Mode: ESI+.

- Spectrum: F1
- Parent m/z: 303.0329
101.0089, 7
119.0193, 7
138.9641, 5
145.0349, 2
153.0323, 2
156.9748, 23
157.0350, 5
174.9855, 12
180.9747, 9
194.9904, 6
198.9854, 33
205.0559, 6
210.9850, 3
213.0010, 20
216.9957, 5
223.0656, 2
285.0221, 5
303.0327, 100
Mass differences fit H2O to 285.0221, H3PO4 to 205.0559, C6H10O4 to 156.9748. Formula candidates: C12H13N2NaO2PS+, score 0.09. Collision energy 27.5.

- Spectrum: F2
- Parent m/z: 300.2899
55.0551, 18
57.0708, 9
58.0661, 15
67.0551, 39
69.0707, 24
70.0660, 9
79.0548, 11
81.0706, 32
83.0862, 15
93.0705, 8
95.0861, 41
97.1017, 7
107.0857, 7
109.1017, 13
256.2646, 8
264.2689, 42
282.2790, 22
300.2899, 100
Ion C18H38NO2+, likely [M+H]+ of C18H37NO2; structure open. Collision energy 27.5.
Peak formulas, by exact mass: 300.2899: C18H38NO2+ (precursor) | 282.2790: C18H36NO+ (H2O lost) | 264.2689: C18H34N+ (2 H2O lost) | 256.2646: C16H34NO+ (C2H4O lost) | 109.1017: C8H13+ (C10H25NO2 lost) | 107.0857: C8H11+ (C10H27NO2 lost) | 97.1017: C7H13+ | 95.0861: C7H11+ | 93.0705: C7H9+ | 83.0862: C6H11+ | 81.0706: C6H9+ | 79.0548: C6H7+ | 70.0660: C4H8N+ | 69.0707: C5H9+ | 67.0551: C5H7+ | 58.0661: C3H8N+ | 57.0708: C4H9+ | 55.0551: C4H7+

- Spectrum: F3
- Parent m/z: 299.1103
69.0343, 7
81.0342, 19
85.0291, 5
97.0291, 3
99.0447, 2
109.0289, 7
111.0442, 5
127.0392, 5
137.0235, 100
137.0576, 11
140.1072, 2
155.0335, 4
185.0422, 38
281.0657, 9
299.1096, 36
Mass differences fit C6H10O5 to 137.0576. Fragments with one fitting formula: 109.0289 C6H5O2+. Formula candidates: C12H20NaO7+, score 0.18. Collision energy 27.5.

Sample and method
Study organism: Punica granatum
Instrument: Q Exactive
Dataset: Reference metabolome of Punica granatum, several tissues, redundant spectra removed
